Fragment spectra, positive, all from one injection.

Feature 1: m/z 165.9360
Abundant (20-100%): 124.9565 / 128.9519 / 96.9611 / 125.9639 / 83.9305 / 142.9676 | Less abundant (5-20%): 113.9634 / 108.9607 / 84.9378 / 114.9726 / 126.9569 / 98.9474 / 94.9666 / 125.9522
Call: Likely inorganic or metal-containing ion. Elutes at 230 s.

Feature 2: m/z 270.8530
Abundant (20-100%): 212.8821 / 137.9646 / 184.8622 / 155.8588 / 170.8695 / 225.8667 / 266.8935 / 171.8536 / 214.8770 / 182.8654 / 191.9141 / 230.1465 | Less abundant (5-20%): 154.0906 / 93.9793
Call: Likely inorganic or metal-containing ion. Elutes at 232 s.

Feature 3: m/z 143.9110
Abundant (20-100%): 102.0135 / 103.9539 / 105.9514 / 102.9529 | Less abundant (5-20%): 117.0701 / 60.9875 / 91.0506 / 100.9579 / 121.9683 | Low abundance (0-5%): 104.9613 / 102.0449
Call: Likely inorganic or metal-containing ion. Elutes at 232 s.

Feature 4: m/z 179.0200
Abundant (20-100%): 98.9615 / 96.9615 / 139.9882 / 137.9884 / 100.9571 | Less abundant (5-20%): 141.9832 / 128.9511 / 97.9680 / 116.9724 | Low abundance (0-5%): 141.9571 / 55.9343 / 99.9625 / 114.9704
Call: Likely inorganic or metal-containing ion. Elutes at 228 s.

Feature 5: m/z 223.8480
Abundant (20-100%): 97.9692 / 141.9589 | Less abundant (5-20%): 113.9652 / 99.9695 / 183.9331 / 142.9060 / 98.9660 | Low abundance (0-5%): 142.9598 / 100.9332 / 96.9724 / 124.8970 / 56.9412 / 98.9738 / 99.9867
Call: Likely inorganic or metal-containing ion. Elutes at 230 s.

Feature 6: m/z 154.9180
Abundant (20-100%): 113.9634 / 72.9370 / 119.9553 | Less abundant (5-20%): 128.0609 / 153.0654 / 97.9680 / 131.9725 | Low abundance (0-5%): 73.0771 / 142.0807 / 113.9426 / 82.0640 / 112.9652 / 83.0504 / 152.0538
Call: Likely inorganic or metal-containing ion. Elutes at 219 s.

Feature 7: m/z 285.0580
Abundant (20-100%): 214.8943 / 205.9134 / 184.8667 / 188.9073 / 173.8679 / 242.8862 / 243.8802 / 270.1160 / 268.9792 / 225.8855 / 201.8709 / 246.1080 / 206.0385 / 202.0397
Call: Likely inorganic or metal-containing ion. Elutes at 222 s.

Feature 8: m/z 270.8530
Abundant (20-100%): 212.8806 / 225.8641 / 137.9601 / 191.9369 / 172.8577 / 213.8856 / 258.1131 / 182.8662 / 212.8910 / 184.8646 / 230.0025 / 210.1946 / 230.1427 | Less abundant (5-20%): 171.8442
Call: Likely inorganic or metal-containing ion. Elutes at 231 s.

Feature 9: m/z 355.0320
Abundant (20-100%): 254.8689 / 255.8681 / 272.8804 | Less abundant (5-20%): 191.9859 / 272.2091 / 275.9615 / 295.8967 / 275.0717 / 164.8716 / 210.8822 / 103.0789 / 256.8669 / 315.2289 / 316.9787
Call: Likely inorganic or metal-containing ion. Elutes at 219 s.

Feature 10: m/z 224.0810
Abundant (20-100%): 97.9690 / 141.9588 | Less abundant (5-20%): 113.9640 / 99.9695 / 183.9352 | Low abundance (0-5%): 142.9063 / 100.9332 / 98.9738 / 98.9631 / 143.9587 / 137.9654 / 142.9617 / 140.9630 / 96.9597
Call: Likely inorganic or metal-containing ion. Elutes at 231 s.

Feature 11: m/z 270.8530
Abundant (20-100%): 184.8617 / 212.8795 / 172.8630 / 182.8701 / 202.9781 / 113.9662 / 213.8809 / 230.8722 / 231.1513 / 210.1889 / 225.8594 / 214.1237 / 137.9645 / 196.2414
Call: Likely inorganic or metal-containing ion. Elutes at 233 s.

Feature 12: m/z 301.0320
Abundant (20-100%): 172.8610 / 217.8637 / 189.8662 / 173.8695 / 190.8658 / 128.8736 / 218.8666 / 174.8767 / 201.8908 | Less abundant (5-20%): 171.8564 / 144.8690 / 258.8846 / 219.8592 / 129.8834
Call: Likely inorganic or metal-containing ion. Elutes at 223 s.

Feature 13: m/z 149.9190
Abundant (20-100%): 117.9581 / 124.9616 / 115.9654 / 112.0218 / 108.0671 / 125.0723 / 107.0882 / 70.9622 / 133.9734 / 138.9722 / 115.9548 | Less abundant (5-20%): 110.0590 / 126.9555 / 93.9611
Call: Likely inorganic or metal-containing ion. Elutes at 228 s.

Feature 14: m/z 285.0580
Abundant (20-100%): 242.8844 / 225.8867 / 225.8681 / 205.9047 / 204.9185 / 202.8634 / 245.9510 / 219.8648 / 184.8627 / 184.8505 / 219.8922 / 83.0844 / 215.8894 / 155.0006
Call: Likely inorganic or metal-containing ion. Elutes at 224 s.

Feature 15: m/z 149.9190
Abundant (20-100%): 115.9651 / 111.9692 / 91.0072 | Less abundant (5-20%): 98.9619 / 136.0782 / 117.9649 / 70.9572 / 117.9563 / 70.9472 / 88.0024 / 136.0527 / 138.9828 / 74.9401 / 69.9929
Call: Likely inorganic or metal-containing ion. Elutes at 228 s.

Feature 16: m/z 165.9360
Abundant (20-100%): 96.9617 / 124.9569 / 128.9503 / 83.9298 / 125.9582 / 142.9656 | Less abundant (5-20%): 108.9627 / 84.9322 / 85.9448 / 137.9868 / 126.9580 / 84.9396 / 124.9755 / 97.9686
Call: Likely inorganic or metal-containing ion. Elutes at 231 s.

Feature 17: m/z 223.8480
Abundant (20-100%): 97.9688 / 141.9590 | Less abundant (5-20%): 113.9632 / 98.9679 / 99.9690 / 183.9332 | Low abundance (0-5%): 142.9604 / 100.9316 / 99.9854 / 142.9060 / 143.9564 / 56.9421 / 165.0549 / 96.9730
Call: Likely inorganic or metal-containing ion. Elutes at 230 s.

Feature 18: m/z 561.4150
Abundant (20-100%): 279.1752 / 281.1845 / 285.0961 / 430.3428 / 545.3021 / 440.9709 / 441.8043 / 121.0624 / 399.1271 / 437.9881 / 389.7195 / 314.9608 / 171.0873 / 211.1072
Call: Not annotated. Elutes at 225 s.

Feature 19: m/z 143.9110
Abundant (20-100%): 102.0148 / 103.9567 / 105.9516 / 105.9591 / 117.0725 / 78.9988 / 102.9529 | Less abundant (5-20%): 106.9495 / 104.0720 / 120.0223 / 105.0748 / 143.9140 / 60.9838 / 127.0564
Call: Likely inorganic or metal-containing ion. Elutes at 233 s.

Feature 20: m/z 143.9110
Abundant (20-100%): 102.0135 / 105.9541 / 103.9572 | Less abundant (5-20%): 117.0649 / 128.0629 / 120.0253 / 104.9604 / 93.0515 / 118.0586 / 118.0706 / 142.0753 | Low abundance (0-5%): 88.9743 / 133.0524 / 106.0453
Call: Likely inorganic or metal-containing ion. A better scan would help confirm this. Elutes at 233 s.

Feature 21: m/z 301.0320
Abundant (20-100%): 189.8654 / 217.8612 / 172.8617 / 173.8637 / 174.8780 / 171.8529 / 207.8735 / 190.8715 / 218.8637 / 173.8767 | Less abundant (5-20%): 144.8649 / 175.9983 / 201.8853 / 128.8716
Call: Likely inorganic or metal-containing ion. Elutes at 224 s.

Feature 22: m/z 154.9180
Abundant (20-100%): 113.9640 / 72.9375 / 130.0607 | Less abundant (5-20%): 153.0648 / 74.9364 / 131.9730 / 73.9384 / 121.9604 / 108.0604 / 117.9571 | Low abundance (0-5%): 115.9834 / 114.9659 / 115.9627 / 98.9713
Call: Likely inorganic or metal-containing ion. Elutes at 221 s.

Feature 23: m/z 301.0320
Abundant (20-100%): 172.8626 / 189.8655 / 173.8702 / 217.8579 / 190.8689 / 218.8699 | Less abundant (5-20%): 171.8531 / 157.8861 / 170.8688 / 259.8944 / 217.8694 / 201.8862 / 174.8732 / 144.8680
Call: Likely inorganic or metal-containing ion. Elutes at 225 s.

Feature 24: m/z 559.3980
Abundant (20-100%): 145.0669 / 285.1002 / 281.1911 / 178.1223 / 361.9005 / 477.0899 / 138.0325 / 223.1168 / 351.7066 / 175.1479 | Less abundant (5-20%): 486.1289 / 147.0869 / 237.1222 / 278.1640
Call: No annotation. Elutes at 221 s.

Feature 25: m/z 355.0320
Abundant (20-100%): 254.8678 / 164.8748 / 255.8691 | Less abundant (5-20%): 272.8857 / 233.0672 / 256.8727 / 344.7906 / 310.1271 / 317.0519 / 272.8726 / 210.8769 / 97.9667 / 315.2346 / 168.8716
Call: Likely inorganic or metal-containing ion. Elutes at 221 s.

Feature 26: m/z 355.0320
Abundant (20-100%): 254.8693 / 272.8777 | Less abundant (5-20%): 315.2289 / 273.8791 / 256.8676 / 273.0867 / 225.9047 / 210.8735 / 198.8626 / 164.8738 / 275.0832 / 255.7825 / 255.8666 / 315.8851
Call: Likely inorganic or metal-containing ion. Elutes at 220 s.

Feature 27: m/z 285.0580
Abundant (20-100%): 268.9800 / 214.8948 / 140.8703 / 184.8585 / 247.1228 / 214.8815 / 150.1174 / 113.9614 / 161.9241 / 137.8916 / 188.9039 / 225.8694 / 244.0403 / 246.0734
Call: Likely inorganic or metal-containing ion. Elutes at 223 s.

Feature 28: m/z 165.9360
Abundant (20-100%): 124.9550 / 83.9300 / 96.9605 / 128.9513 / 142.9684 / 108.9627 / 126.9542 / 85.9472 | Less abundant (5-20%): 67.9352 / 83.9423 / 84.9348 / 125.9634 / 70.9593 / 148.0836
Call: Likely inorganic or metal-containing ion. Elutes at 230 s.

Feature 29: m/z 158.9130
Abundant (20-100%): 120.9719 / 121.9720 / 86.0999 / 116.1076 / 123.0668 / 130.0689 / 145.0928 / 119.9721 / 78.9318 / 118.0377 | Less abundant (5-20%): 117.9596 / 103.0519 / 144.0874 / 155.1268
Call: No confident match or formula. Elutes at 228 s.

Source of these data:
MS platform: Xevo TQ MS
Sample metadata: run type: blank
Dataset: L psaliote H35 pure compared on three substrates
